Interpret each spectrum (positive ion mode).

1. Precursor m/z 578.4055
strong (>30%): 70.0656 [C4H8N+] 255.2111 [C19H27+] 578.4051 [precursor]
medium (5-30%): 61.0288 [C2H5O2+] 72.0811 [C4H10N+] 73.0287 [C3H5O2+] 85.0286 [C4H5O2+] 86.0966 [C5H12N+] 91.0388 [C3H7O3+] 97.0284 [C5H5O2+] 107.0856 [C8H11+] 114.0914 [C6H12NO+] 116.0709 [C5H10NO2+] 120.0810 [C8H10N+] 124.1122 [C8H14N+] 126.1278 [C8H16N+] 145.1012 [C11H13+] 147.1166 [C11H15+] 159.1172 [C12H15+] 161.1329 [C12H17+] 245.1133 560.3971 [C33H54NO6+ (loss of H2O)]
weak (<5%): 66.9173 71.0691 127.0388 [C6H7O3+] 203.1201 244.9346 273.2204
Call: [M+H]+ of C33H55NO7; a weak lead is CC1CCC2(NC1)OC1CC3C4CCC5CC(OC6OC(CO)C(O)C(O)C6O)CCC5(C)C4CCC3(C)C1C2C or something close to it. Class: Steroids and steroid derivatives. Estimated probability 0.53. Elutes at 7.1 min.
Possible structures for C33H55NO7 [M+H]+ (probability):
  CC1CCC2(NC1)OC1CC3C4CCC5CC(OC6OC(CO)C(O)C(O)C6O)CCC5(C)C4CCC3(C)C1C2C 53%
  none of these 47%

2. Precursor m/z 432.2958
strong (>30%): 128.0706 [C6H10NO2+] 146.0813 [C6H12NO3+]
medium (5-30%): 60.0449 [C2H6NO+] 87.0442 [C4H7O2+] 318.1914 [C15H28NO6+] 432.2960 [precursor]
weak (<5%): 70.0654 86.0601 98.0601 100.0759 109.1010 116.0705 119.0857 139.1118 155.1066 173.1171 216.1243 246.1704 293.2115 300.1799
Call: Best ion formula, uncertain: C22H42NO7+. Estimated probability 0.76. Elutes at 7.2 min.

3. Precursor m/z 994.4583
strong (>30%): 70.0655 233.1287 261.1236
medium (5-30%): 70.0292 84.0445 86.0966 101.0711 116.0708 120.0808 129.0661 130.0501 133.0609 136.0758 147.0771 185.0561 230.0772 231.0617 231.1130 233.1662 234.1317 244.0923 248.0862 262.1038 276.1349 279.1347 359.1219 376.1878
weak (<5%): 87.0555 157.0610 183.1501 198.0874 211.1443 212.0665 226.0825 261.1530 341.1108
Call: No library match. No formula scored well. Small ions: 147.0771 C5H11N2O3+, 136.0758 C8H10NO+, 130.0501 C5H8NO3+, 129.0661 C5H9N2O2+, 120.0808 C8H10N+, 116.0708 C5H10NO2+, 101.0711 C4H9N2O+, 86.0966 C5H12N+, 84.0445 C4H6NO+, 70.0655 C4H8N+, 70.0292 C3H4NO+. Elutes at 7.0 min.

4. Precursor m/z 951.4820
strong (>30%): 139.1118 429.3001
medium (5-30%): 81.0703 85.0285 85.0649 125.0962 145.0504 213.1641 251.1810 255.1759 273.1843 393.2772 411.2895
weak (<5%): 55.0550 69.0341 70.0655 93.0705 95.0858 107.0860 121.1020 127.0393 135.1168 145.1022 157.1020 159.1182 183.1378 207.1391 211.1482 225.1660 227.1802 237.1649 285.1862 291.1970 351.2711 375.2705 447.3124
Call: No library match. No formula scored well. Small ions: 139.1118 C9H15O+, 125.0962 C8H13O+, 85.0649 C5H9O+, 85.0285 C4H5O2+, 81.0703 C6H9+. Elutes at 7.2 min.

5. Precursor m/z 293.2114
strong (>30%): 81.0701 [C6H9+] 137.0459 275.2007 [C18H27O2+ (loss of H2O)] 293.2115 [precursor]
medium (5-30%): 55.0548 [C4H7+] 67.0547 [C5H7+] 69.0703 [C5H9+] 79.0545 [C6H7+] 81.0338 [C5H5O+] 83.0857 [C6H11+] 85.0649 [C5H9O+] 91.0542 [C7H7+] 93.0700 [C7H9+] 95.0492 [C6H7O+] 95.0856 [C7H11+] 97.0649 [C6H9O+] 97.1013 [C7H13+] 105.0700 [C8H9+] 107.0491 [C7H7O+] 107.0855 [C8H11+] 109.1008 [C8H13+] 117.0700 [C9H9+] 119.0856 [C9H11+] 121.1013 [C9H13+] 123.0805 [C8H11O+] 125.0960 [C8H13O+] 131.0855 [C10H11+] 133.1014 [C10H13+] 135.1168 [C10H15+] 137.0961 [C9H13O+] 145.1011 [C11H13+] 147.1169 [C11H15+] 149.0962 [C10H13O+] 151.1119 [C10H15O+] 159.1170 [C12H15+] 257.1903 [C18H25O+ (loss of 2 H2O)]
Call: Ion formula C18H29O3+; adduct and structure open. Class: Fatty Acyls. Estimated probability 1.00. Elutes at 7.1 min.

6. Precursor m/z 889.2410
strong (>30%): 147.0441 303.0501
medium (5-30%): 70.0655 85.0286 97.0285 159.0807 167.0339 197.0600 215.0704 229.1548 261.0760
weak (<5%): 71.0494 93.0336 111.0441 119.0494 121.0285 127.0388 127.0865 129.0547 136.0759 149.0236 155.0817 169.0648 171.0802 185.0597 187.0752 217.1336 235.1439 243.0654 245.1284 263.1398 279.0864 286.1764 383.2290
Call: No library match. No formula scored well. Small ions: 97.0285 C5H5O2+, 85.0286 C4H5O2+, 70.0655 C4H8N+. Elutes at 7.1 min.

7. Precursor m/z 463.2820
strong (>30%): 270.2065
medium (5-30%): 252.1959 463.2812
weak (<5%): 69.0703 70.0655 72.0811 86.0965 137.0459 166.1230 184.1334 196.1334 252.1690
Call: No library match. Formula candidates: C25H39N2O6+, score 0.14. Elutes at 7.2 min.

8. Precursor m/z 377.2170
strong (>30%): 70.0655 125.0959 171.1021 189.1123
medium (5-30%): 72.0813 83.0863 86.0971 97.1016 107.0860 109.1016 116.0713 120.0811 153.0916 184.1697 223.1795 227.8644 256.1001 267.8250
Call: The ion at 189.1123 would be the monomer if this is a proton-bound dimer. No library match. No formula scored well. Small ions: 171.1021 C9H15O3+, 153.0916 C9H13O2+, 125.0959 C8H13O+, 120.0811 C8H10N+, 116.0713 C5H10NO2+, 109.1016 C8H13+, 107.0860 C8H11+, 97.1016 C7H13+, 86.0971 C5H12N+, 83.0863 C6H11+, 72.0813 C4H10N+, 70.0655 C4H8N+. Elutes at 7.0 min.

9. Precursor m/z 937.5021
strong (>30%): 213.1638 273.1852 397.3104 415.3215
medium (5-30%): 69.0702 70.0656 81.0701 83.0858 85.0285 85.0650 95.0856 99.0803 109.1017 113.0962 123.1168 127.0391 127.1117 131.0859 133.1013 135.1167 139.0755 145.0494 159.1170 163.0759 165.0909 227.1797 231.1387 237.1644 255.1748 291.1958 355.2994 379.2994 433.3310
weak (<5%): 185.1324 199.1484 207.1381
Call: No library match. No formula scored well. Small ions: 159.1170 C12H15+, 135.1167 C10H15+, 133.1013 C10H13+, 131.0859 C10H11+, 127.1117 C8H15O+, 127.0391 C6H7O3+, 123.1168 C9H15+, 113.0962 C7H13O+, 109.1017 C8H13+, 99.0803 C6H11O+, 95.0856 C7H11+, 85.0650 C5H9O+, 85.0285 C4H5O2+, 83.0858 C6H11+, 81.0701 C6H9+, 70.0656 C4H8N+, 69.0702 C5H9+. Elutes at 7.2 min.

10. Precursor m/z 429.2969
strong (>30%): 270.2066 [C15H28NO3+]
medium (5-30%): 184.1333 [C10H18NO2+] 252.1961 [C15H26NO2+] 429.2964 [precursor]
weak (<5%): 70.0655 86.0966 116.0710 166.1225
Call: Best ion formula, uncertain: C22H41N2O6+. Estimated probability 0.60. Elutes at 7.0 min.

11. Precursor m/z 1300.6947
strong (>30%): 70.0655 [C4H8N+] 72.0811 [C4H10N+] 155.0817 [C7H11N2O2+] 173.1283 [C8H17N2O2+] 183.1493 [C10H19N2O+] 201.1235 [C9H17N2O3+] 230.1137 [C9H16N3O4+] 337.2227
medium (5-30%): 86.0968 [C5H12N+] 120.0812 [C8H10N+] 127.0872 [C6H11N2O+] 136.0756 [C8H10NO+] 217.1337 [C13H17N2O+] 235.1450 [C13H19N2O2+] 240.1708 [C12H22N3O2+] 245.1293 [C14H17N2O2+] 252.1341 [C12H18N3O3+] 255.1728 261.1235 [C14H17N2O3+] 288.8988 300.1915 [C14H26N3O4+] 737.0244
weak (<5%): 127.9950 132.1709 347.1112
Call: Best ion formula, uncertain: C64H94N13O16+. Estimated probability 0.59. Elutes at 7.0 min.

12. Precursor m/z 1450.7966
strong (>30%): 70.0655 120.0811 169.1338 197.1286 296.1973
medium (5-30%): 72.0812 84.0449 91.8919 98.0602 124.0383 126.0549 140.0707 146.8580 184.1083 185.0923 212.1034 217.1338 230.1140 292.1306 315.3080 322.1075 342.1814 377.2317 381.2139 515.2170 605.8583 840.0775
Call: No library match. No formula scored well. Small ions: 169.1338 C9H17N2O+, 140.0707 C7H10NO2+, 126.0549 C6H8NO2+, 120.0811 C8H10N+, 98.0602 C5H8NO+, 84.0449 C4H6NO+, 72.0812 C4H10N+, 70.0655 C4H8N+. Elutes at 7.1 min.

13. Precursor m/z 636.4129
strong (>30%): 70.0655 [C4H8N+] 131.0859 [C10H11+] 149.0964 [C10H13O+] 161.1326 [C12H17+] 255.2108 [C19H27+] 576.3906 [C33H54NO7+ (loss of C2H4O2)]
medium (5-30%): 61.0289 [C2H5O2+] 72.0812 [C4H10N+] 84.0810 [C5H10N+] 85.0287 [C4H5O2+] 86.0965 [C5H12N+] 91.0390 [C3H7O3+] 91.8924 97.0285 [C5H5O2+] 107.0857 [C8H11+] 109.0652 [C7H9O+] 120.0809 [C8H10N+] 121.1012 [C9H13+] 123.0808 [C8H11O+] 133.1010 [C10H13+] 135.1171 [C10H15+] 136.0758 [C8H10NO+] 140.1072 [C8H14NO+] 145.1013 [C11H13+] 147.1170 [C11H15+] 159.1168 [C12H15+] 163.1120 [C11H15O+] 173.1323 [C13H17+] 187.1463 229.1550 230.1141 235.1084 263.1024 273.2210 [C19H29O+] 435.2726 636.4099 [precursor]
Call: Likely formula C35H57NO9 ([M+H]+, ion C35H58NO9+). Class: Steroids and steroid derivatives. A better scan would help confirm this. Estimated probability 0.85. Elutes at 7.0 min.
Possible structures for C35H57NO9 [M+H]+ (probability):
  CC(=O)OC1CC(C)CNC12OC1CC3C4CCC5CC(OC6OC(CO)C(O)C(O)C6O)CCC5(C)C4CCC3(C)C1C2C (in silico) 14%
  none of these 86%

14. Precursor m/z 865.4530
strong (>30%): 70.0655 [C4H8N+]
medium (5-30%): 86.0966 [C5H12N+] 171.1135 [C8H15N2O2+] 181.0977 268.1680 278.1498 [C14H20N3O3+] 296.1609 391.2366
weak (<5%): 58.0117 72.0813 83.8751 84.0448 98.0604 [C5H8NO+] 115.9030 125.1424 150.0596 167.1186 173.1288 183.1498 199.1094 230.1152 [C10H12N7+] 285.7252 384.0609 415.3656 429.7669
Call: Best ion formula, uncertain: C40H65N8O11S+. Estimated probability 0.77. Elutes at 7.1 min.

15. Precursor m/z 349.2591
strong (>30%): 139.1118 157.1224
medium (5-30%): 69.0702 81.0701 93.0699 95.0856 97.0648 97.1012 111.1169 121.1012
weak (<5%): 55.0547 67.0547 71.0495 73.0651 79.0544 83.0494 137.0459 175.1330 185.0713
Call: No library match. Formula candidates: C18H37O6+, score 0.89. The first would be C18H36O6 as [M+H]+. If C18H37O6+: main product ions: 175.1330 C9H19O3+, 157.1224 C9H17O2+, 139.1118 C9H15O+, 121.1012 C9H13+, 111.1169 C8H15+, 97.1012 C7H13+, 97.0648 C6H9O+, 95.0856 C7H11+, 93.0699 C7H9+, 81.0701 C6H9+, 69.0702 C5H9+. Elutes at 7.1 min.

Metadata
Source given for the study: 818|Bacteroides thetaiotaomicron
Mass spectrometer: Q Exactive
Preparation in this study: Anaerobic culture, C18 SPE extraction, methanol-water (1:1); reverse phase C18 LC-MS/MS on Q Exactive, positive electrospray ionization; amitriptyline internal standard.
This injection: extract: C18 SPE, methanol-water (1:1); method: C18 reverse phase, positive mode, Q Exactive; medium: PSB; time: 72 h; treatment: Tomato extract
Data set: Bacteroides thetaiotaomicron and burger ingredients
